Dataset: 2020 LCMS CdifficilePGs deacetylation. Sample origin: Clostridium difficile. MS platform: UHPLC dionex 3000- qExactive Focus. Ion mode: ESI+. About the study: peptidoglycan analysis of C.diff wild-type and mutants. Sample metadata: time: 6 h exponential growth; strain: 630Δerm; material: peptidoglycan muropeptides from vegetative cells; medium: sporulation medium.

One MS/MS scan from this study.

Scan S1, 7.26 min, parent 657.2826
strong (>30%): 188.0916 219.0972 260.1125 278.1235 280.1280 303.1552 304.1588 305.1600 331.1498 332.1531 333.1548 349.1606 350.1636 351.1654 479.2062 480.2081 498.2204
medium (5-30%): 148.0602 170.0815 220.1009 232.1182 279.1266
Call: By mass alone: 170.0815 C8H12NO3+.
